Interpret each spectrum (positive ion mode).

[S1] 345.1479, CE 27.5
55.0551 | 18 C4H7+ / 58.9958 | 4 / 67.0548 | 3
69.0706 | 4 / 79.0547 | 4 / 80.0502 | 13 C5H6N+
81.0706 | 15 C6H9+ / 83.0862 | 13 C6H11+ / 84.0451 | 7 C4H6NO+
86.0970 | 4 C5H12N+ / 93.0703 | 5 C7H9+ / 95.0860 | 7 C7H11+
98.9758 | 3 / 114.0377 | 13 C5H8NS+ / 116.0168 | 16 C4H6NOS+
136.0392 | 4 / 137.0596 | 4 / 142.0323 | 100 C6H8NOS+
144.0114 | 5 C5H6NO2S+ / 159.0841 | 13 C8H15OS+ / 162.0221 | 18 C5H8NO3S+
170.0272 | 35 C7H8NO2S+ / 199.0543 | 5 C8H11N2O2S+ / 227.0486 | 5 C9H11N2O3S+
245.0593 | 24 C9H13N2O4S+ / 262.1106 | 9 C11H20NO4S+ / 313.0345 | 6
330.0383 | 6
Annotation?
Best ion formula, uncertain: C15H25N2O5S+. Estimated probability 0.73.

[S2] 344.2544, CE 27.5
55.0551 | 9 C4H7+ / 69.0707 | 2 / 72.0816 | 68 C4H10N+
80.0502 | 3 / 81.0705 | 2 / 83.0862 | 3
86.0970 | 100 C5H12N+ / 114.0377 | 4 / 116.0169 | 4
132.1018 | 3 / 142.0322 | 25 / 159.0839 | 3
162.0221 | 5 / 170.0270 | 9 / 185.1649 | 62 C10H21N2O+
213.1598 | 41 C11H21N2O2+ / 231.1702 | 5 C11H23N2O3+ / 245.0593 | 6
Identity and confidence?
[M+H]+ of C17H33N3O4; a weak lead is Val-Leu-Ile, CCC(C)C(NC(=O)C(CC(C)C)NC(=O)C(N)C(C)C)C(=O)O or something close to it. Likely class: Polypeptides. Estimated probability 0.51.
Possible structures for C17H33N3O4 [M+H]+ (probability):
- Val-Ile-Ile, CCC(C)C(NC(=O)C(NC(=O)C(N)C(C)C)C(C)CC)C(=O)O, p=6%
- Val-Ile-Leu, CCC(C)C(NC(=O)C(N)C(C)C)C(=O)NC(CC(C)C)C(=O)O, p=4%
- Val-Leu-Ile, CCC(C)C(NC(=O)C(CC(C)C)NC(=O)C(N)C(C)C)C(=O)O, p=3%
- not listed, p=87%

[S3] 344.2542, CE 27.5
55.0551 | 6 C4H7+ / 69.0343 | 4 / 69.0707 | 7 C5H9+
72.0815 | 46 C4H10N+ / 81.0344 | 2 / 85.0290 | 5 C4H5O2+
86.0970 | 100 C5H12N+ / 91.0548 | 9 C7H7+ / 97.1016 | 4
100.1125 | 4 / 105.0703 | 3 / 119.0856 | 3
121.0651 | 5 C8H9O+ / 127.0393 | 3 / 129.0701 | 15 C10H9+
147.0804 | 41 C10H11O+ / 148.0835 | 2 / 165.0911 | 13 C10H13O2+
185.1649 | 48 C10H21N2O+ / 213.1597 | 34 C11H21N2O2+ / 231.1703 | 7 C11H23N2O3+
What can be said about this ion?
[M+H]+ of C17H33N3O4; a weak lead is Val-Leu-Ile, CCC(C)C(NC(=O)C(CC(C)C)NC(=O)C(N)C(C)C)C(=O)O or something close to it. Likely class: Polypeptides. Estimated probability 0.51.
Possible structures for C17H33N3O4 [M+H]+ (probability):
- Val-Ile-Ile, CCC(C)C(NC(=O)C(NC(=O)C(N)C(C)C)C(C)CC)C(=O)O, p=6%
- Val-Ile-Leu, CCC(C)C(NC(=O)C(N)C(C)C)C(=O)NC(CC(C)C)C(=O)O, p=4%
- Val-Leu-Ile, CCC(C)C(NC(=O)C(CC(C)C)NC(=O)C(N)C(C)C)C(=O)O, p=3%
- not listed, p=87%

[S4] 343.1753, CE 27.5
57.0343 | 3 / 61.0292 | 3 / 69.0344 | 13 C4H5O+
79.0549 | 4 / 81.0341 | 4 C5H5O+ / 81.0706 | 7 C6H9+
83.0499 | 7 C5H7O+ / 85.0291 | 31 C4H5O2+ / 91.0548 | 3
93.0705 | 8 C7H9+ / 95.0497 | 18 C6H7O+ / 97.0290 | 9 C5H5O2+
97.0652 | 3 / 105.0704 | 7 C8H9+ / 107.0860 | 10 C8H11+
109.0288 | 3 / 109.0654 | 3 / 117.0703 | 3
119.0857 | 4 / 121.0649 | 3 / 121.1014 | 12 C9H13+
125.0601 | 12 C7H9O2+ / 127.0395 | 7 C6H7O3+ / 135.1171 | 5 C10H15+
145.0497 | 8 C6H9O4+ / 145.1014 | 18 C11H13+ / 163.1119 | 100 C11H15O+
181.1223 | 18 C11H17O2+
What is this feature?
Ion C17H27O7+, likely [M+H]+ of C17H26O7; structure open. Estimated probability 0.75.
Possible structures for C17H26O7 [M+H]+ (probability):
- Jasmolone glucoside, CCC=CCC1=C(C)C(OC2OC(CO)C(O)C(O)C2O)CC1=O, p=13%
- not listed, p=87%

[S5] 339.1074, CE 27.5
91.0548 | 6 C7H7+ / 119.0494 | 17 C8H7O+ / 147.0441 | 100 C9H7O2+
What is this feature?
[M+H]+ of C16H18O8; best candidate, uncertain: O=C(C=Cc1ccc(O)cc1)OC1CC(O)(C(=O)O)CC(O)C1O. Estimated probability 0.51.
Possible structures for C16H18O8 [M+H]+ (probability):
- O=C(C=Cc1ccc(O)cc1)OC1CC(O)(C(=O)O)CC(O)C1O, p=51%
- 4-P-Coumaroylquinic acid, O=C(C=Cc1ccc(O)cc1)OC1C(O)CC(O)(C(=O)O)CC1O, p=12%
- not listed, p=37%

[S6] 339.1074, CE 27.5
91.0548 | 6 C7H7+ / 119.0495 | 19 C8H7O+ / 147.0441 | 100 C9H7O2+
148.0474 | 4
Identity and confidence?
[M+H]+ of C16H18O8; best candidate, uncertain: O=C(C=Cc1ccc(O)cc1)OC1CC(O)(C(=O)O)CC(O)C1O. Estimated probability 0.51.
Possible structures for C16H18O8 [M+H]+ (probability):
- O=C(C=Cc1ccc(O)cc1)OC1CC(O)(C(=O)O)CC(O)C1O, p=51%
- 4-P-Coumaroylquinic acid, O=C(C=Cc1ccc(O)cc1)OC1C(O)CC(O)(C(=O)O)CC1O, p=12%
- not listed, p=37%

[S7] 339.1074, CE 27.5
69.0343 | 10 C4H5O+ / 81.0342 | 4 / 85.0291 | 5 C4H5O2+
89.0392 | 6 C7H5+ / 97.0289 | 20 C5H5O2+ / 117.0338 | 19 C8H5O+
135.0442 | 3 / 145.0285 | 51 C9H5O2+ / 149.0598 | 7 C9H9O2+
177.0547 | 100 C10H9O3+ / 178.0581 | 4 / 195.0652 | 4 C10H11O4+
321.0964 | 4 C16H17O7+ / 339.1073 | 17 C16H19O8+ precursor
Annotation?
[M+H-H2O]+ of C16H20O9; a weak lead is HY-N2723, COc1cc(C=CC(=O)OCC2OC(O)C(O)C(O)C2O)ccc1O or something close to it. Likely class: Cinnamic acids and derivatives. Estimated probability 0.51.
Possible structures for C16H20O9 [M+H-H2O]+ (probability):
- HY-N2723, COc1cc(C=CC(=O)OCC2OC(O)C(O)C(O)C2O)ccc1O, p=19%
- Feruloyl Hexoside, COc1cc(C=CC(=O)OC2OC(CO)C(O)C(O)C2O)ccc1O, p=14%
- not listed, p=67%

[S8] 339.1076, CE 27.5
91.0548 | 7 C7H7+ / 119.0495 | 19 C8H7O+ / 147.0441 | 100 C9H7O2+
What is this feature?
[M+H]+ of C16H18O8; best candidate, uncertain: O=C(C=Cc1ccc(O)cc1)OC1CC(O)(C(=O)O)CC(O)C1O. Estimated probability 0.51.
Possible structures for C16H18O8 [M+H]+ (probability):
- O=C(C=Cc1ccc(O)cc1)OC1CC(O)(C(=O)O)CC(O)C1O, p=51%
- 4-P-Coumaroylquinic acid, O=C(C=Cc1ccc(O)cc1)OC1C(O)CC(O)(C(=O)O)CC1O, p=12%
- not listed, p=37%

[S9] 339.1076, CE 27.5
67.0550 | 3 / 69.0343 | 5 C4H5O+ / 81.0342 | 4
81.0706 | 4 C6H9+ / 83.0497 | 2 / 85.0291 | 5 C4H5O2+
91.0548 | 38 C7H7+ / 93.0705 | 3 / 95.0860 | 2
97.0289 | 5 C5H5O2+ / 105.0700 | 3 / 107.0858 | 2
109.0288 | 2 / 111.0811 | 3 / 119.0494 | 24 C8H7O+
127.0392 | 4 / 145.0284 | 3 / 147.0441 | 100 C9H7O2+
148.0471 | 3 / 177.0548 | 5 C10H9O3+ / 234.9900 | 2
245.0442 | 3 / 293.0814 | 2
What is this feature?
[M+H]+ of C16H18O8; a weak lead is 4-P-Coumaroylquinic acid, O=C(C=Cc1ccc(O)cc1)OC1C(O)CC(O)(C(=O)O)CC1O or something close to it. Estimated probability 0.57.
Possible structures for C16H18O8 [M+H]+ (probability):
- O=C(C=Cc1ccc(O)cc1)OC1CC(O)(C(=O)O)CC(O)C1O, p=22%
- 4-P-Coumaroylquinic acid, O=C(C=Cc1ccc(O)cc1)OC1C(O)CC(O)(C(=O)O)CC1O, p=9%
- O=C(C=Cc1ccc(O)cc1)OC1(C(=O)O)CC(O)C(O)C(O)C1, p=4%
- O=C(C=Cc1ccc(O)cc1)OC(=O)C1(O)CC(O)C(O)C(O)C1, p=4%
- not listed, p=61%

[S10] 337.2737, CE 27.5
55.0551 | 35 C4H7+ / 57.0344 | 16 C3H5O+ / 57.0707 | 5 C4H9+
67.0551 | 60 C5H7+ / 69.0707 | 36 C5H9+ / 79.0550 | 18 C6H7+
81.0706 | 63 C6H9+ / 83.0498 | 23 C5H7O+ / 83.0862 | 16 C6H11+
91.0548 | 14 C7H7+ / 93.0705 | 29 C7H9+ / 95.0861 | 44 C7H11+
97.0653 | 4 C6H9O+ / 97.1017 | 9 C7H13+ / 105.0704 | 18 C8H9+
107.0860 | 12 C8H11+ / 109.1016 | 18 C8H13+ / 111.0808 | 3 C7H11O+
119.0859 | 12 C9H11+ / 121.1014 | 17 C9H13+ / 123.1172 | 9 C9H15+
133.1014 | 7 C10H13+ / 135.1168 | 4 C10H15+ / 137.1325 | 4 C10H17+
147.1170 | 9 C11H15+ / 149.1324 | 3 C11H17+ / 161.1331 | 4 C12H17+
337.2736 | 100 C21H37O3+ precursor
What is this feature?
Likely the lipid MG 18:2 (C21H38O4, [M+H-H2O]+). Estimated probability 0.70.

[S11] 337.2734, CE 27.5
55.0551 | 25 C4H7+ / 57.0344 | 18 C3H5O+ / 57.0707 | 4 C4H9+
67.0550 | 53 C5H7+ / 69.0707 | 30 C5H9+ / 79.0549 | 13 C6H7+
81.0705 | 54 C6H9+ / 83.0862 | 15 C6H11+ / 91.0548 | 9 C7H7+
93.0705 | 13 C7H9+ / 95.0861 | 40 C7H11+ / 97.0652 | 3 C6H9O+
97.1017 | 8 C7H13+ / 105.0702 | 6 C8H9+ / 107.0860 | 8 C8H11+
109.1015 | 15 C8H13+ / 119.0857 | 5 C9H11+ / 121.1015 | 6 C9H13+
123.1169 | 7 C9H15+ / 133.1013 | 5 C10H13+ / 135.1169 | 3 C10H15+
137.1322 | 3 C10H17+ / 147.1170 | 3 C11H15+ / 149.1324 | 3 C11H17+
161.1323 | 3 C12H17+ / 175.1486 | 2 C13H19+ / 263.2375 | 5 C18H31O+
337.2736 | 100 C21H37O3+ precursor
What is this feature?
Likely the lipid MG 18:2 (C21H38O4, [M+H-H2O]+). Estimated probability 0.70.

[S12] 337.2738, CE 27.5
55.0551 | 24 C4H7+ / 57.0344 | 16 C3H5O+ / 57.0708 | 4 C4H9+
67.0551 | 53 C5H7+ / 69.0707 | 31 C5H9+ / 79.0549 | 14 C6H7+
81.0706 | 50 C6H9+ / 83.0862 | 16 C6H11+ / 91.0548 | 8 C7H7+
93.0704 | 13 C7H9+ / 95.0861 | 37 C7H11+ / 97.0653 | 4 C6H9O+
97.1017 | 7 C7H13+ / 105.0703 | 7 C8H9+ / 107.0859 | 8 C8H11+
109.1016 | 14 C8H13+ / 119.0858 | 5 C9H11+ / 121.1014 | 7 C9H13+
123.1171 | 6 C9H15+ / 133.1013 | 5 C10H13+ / 135.1169 | 4 C10H15+
137.1326 | 3 C10H17+ / 147.1169 | 4 C11H15+ / 149.1325 | 2
161.1324 | 3 C12H17+ / 175.1485 | 2 / 263.2370 | 2 C18H31O+
337.2736 | 100 C21H37O3+ precursor
What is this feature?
Likely the lipid MG 18:2 (C21H38O4, [M+H-H2O]+). Estimated probability 0.70.

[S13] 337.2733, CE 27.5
55.0551 | 24 C4H7+ / 57.0344 | 16 C3H5O+ / 57.0707 | 5 C4H9+
67.0551 | 54 C5H7+ / 69.0707 | 31 C5H9+ / 79.0549 | 13 C6H7+
81.0706 | 54 C6H9+ / 83.0863 | 16 C6H11+ / 91.0547 | 8 C7H7+
93.0705 | 12 C7H9+ / 95.0861 | 41 C7H11+ / 97.0652 | 3 C6H9O+
97.1017 | 8 C7H13+ / 105.0704 | 7 C8H9+ / 107.0860 | 8 C8H11+
109.1015 | 17 C8H13+ / 119.0859 | 6 C9H11+ / 121.1015 | 7 C9H13+
123.1173 | 7 C9H15+ / 133.1014 | 7 C10H13+ / 135.1168 | 5 C10H15+
137.1325 | 3 C10H17+ / 147.1173 | 4 C11H15+ / 149.1324 | 3 C11H17+
161.1327 | 3 C12H17+ / 245.2257 | 3 / 263.2374 | 6 C18H31O+
337.2737 | 100 C21H37O3+ precursor
Best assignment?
Likely the lipid MG 18:2 (C21H38O4, [M+H-H2O]+). Estimated probability 0.70.

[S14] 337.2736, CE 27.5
55.0551 | 24 C4H7+ / 57.0344 | 15 C3H5O+ / 57.0708 | 4 C4H9+
67.0551 | 48 C5H7+ / 69.0707 | 28 C5H9+ / 79.0549 | 12 C6H7+
81.0706 | 47 C6H9+ / 83.0862 | 16 C6H11+ / 91.0548 | 8 C7H7+
93.0705 | 12 C7H9+ / 95.0861 | 38 C7H11+ / 97.0654 | 3 C6H9O+
97.1016 | 8 C7H13+ / 105.0704 | 6 C8H9+ / 107.0860 | 7 C8H11+
109.1016 | 16 C8H13+ / 111.1174 | 2 C8H15+ / 119.0859 | 5 C9H11+
121.1014 | 6 C9H13+ / 123.1171 | 7 C9H15+ / 133.1013 | 5 C10H13+
135.1168 | 4 C10H15+ / 137.1326 | 3 C10H17+ / 147.1169 | 3 C11H15+
161.1325 | 3 C12H17+ / 245.2256 | 3 / 263.2368 | 4 C18H31O+
337.2737 | 100 C21H37O3+ precursor
Annotation?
Likely the lipid MG 18:2 (C21H38O4, [M+H-H2O]+). Estimated probability 0.70.

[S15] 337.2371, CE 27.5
55.0550 | 23 C4H7+ / 67.0548 | 24 C5H7+ / 69.0343 | 13 C4H5O+
69.0708 | 12 C5H9+ / 79.0548 | 16 C6H7+ / 81.0706 | 26 C6H9+
83.0861 | 18 C6H11+ / 91.0545 | 16 C7H7+ / 93.0704 | 23 C7H9+
95.0860 | 47 C7H11+ / 99.0810 | 100 C6H11O+ / 105.0702 | 22 C8H9+
107.0860 | 34 C8H11+ / 109.1016 | 22 C8H13+ / 113.0598 | 13 C6H9O2+
119.0856 | 24 C9H11+ / 121.1013 | 19 C9H13+ / 125.0962 | 48 C8H13O+
133.1014 | 14 C10H13+ / 135.1166 | 37 C10H15+ / 147.1169 | 15 C11H15+
149.1326 | 14 C11H17+ / 151.0755 | 81 C9H11O2+ / 159.1170 | 13 C12H15+
163.0385 | 15 C9H7O3+ / 176.1194 | 15 C12H16O+• / 195.1380 | 50 C12H19O2+
319.2261 | 51
What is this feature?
Ion C20H33O4+, likely [M+H]+ of C20H32O4; structure open. Estimated probability 0.72.

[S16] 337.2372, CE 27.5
55.0551 | 75 C4H7+ / 57.0344 | 18 C3H5O+ / 59.0498 | 10 C3H7O+
67.0551 | 74 C5H7+ / 69.0707 | 50 C5H9+ / 71.0499 | 10 C4H7O+
79.0549 | 34 C6H7+ / 81.0706 | 100 C6H9+ / 83.0498 | 93 C5H7O+
83.0862 | 19 C6H11+ / 91.0548 | 32 C7H7+ / 93.0704 | 73 C7H9+
95.0860 | 59 C7H11+ / 97.0652 | 13 C6H9O+ / 97.1015 | 9 C7H13+
105.0703 | 60 C8H9+ / 107.0860 | 32 C8H11+ / 109.1016 | 35 C8H13+
111.0809 | 10 C7H11O+ / 119.0858 | 38 C9H11+ / 121.1014 | 54 C9H13+
123.1170 | 16 C9H15+ / 133.1012 | 21 C10H13+ / 135.1167 | 12 C10H15+
145.1015 | 10 C11H13+ / 147.1169 | 31 C11H15+ / 155.1066 | 13 C9H15O2+
337.2371 | 17 C20H33O4+ precursor
Which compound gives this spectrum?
Ion C20H33O4+, likely [M+H]+ of C20H32O4; structure open. Estimated probability 0.76.

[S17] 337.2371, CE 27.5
55.0550 | 29 C4H7+ / 67.0549 | 37 C5H7+ / 70.0080 | 29
79.0548 | 29 C6H7+ / 81.0708 | 55 C6H9+ / 83.0860 | 42 C6H11+
91.0548 | 29 C7H7+ / 93.0707 | 50 C7H9+ / 95.0497 | 31 C6H7O+
95.0861 | 79 C7H11+ / 99.0809 | 79 C6H11O+ / 105.0702 | 48 C8H9+
107.0861 | 78 C8H11+ / 109.1015 | 65 C8H13+ / 119.0859 | 57 C9H11+
121.1016 | 54 C9H13+ / 125.0964 | 48 C8H13O+ / 133.1012 | 50 C10H13+
135.1171 | 58 C10H15+ / 145.1013 | 31 C11H13+ / 147.1171 | 33 C11H15+
149.1324 | 31 C11H17+ / 151.0751 | 49 C9H11O2+ / 163.0394 | 100 C9H7O3+
173.1326 | 33 C13H17+ / 195.1380 | 47 C12H19O2+ / 301.2173 | 57 C20H29O2+
319.2276 | 93 C20H31O3+
What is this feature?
Ion C20H33O4+, likely [M+H]+ of C20H32O4; structure open. Estimated probability 0.84.

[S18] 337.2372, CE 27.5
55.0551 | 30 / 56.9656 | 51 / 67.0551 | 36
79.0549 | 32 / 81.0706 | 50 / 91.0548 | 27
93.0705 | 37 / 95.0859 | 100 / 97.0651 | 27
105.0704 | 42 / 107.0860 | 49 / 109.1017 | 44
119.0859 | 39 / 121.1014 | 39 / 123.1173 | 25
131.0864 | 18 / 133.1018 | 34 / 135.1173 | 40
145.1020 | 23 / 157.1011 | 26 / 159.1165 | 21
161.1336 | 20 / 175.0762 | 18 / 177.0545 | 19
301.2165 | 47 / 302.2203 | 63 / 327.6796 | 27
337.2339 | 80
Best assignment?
Mass differences fit 2 H2O to 301.2165. By mass alone: 145.1020 C11H13+, 135.1173 C10H15+, 133.1018 C10H13+, 131.0864 C10H11+, 123.1173 C9H15+, 121.1014 C9H13+, 119.0859 C9H11+, 109.1017 C8H13+, 107.0860 C8H11+, 105.0704 C8H9+, 97.0651 C6H9O+, 95.0859 C7H11+, 93.0705 C7H9+, 91.0548 C7H7+, 81.0706 C6H9+, 79.0549 C6H7+. Commonly read as 91.0548 (benzyl or tropylium), though other structures fit.

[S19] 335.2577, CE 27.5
55.0551 | 29 C4H7+ / 57.0343 | 23 C3H5O+ / 59.9368 | 7
67.0549 | 84 C5H7+ / 69.0706 | 20 C5H9+ / 71.0496 | 8 C4H7O+
79.0548 | 32 C6H7+ / 79.9694 | 7 / 81.0706 | 77 C6H9+
83.0861 | 13 C6H11+ / 91.0548 | 22 C7H7+ / 93.0704 | 48 C7H9+
95.0861 | 63 C7H11+ / 105.0702 | 21 C8H9+ / 107.0860 | 20 C8H11+
109.1016 | 31 C8H13+ / 119.0856 | 13 C9H11+ / 121.1015 | 19 C9H13+
123.1171 | 7 C9H15+ / 131.0853 | 12 C10H11+ / 133.1016 | 10 C10H13+
135.1167 | 10 C10H15+ / 159.1164 | 9 C12H15+ / 317.2083 | 11
335.2582 | 100 C21H35O3+ precursor
What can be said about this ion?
Tentatively the lipid MG 18:3 (C21H36O4, [M+H-H2O]+). Estimated probability 0.59.

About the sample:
Species named by the depositors: Solidago canadensis
Mass spectrometer: Q Exactive
Study: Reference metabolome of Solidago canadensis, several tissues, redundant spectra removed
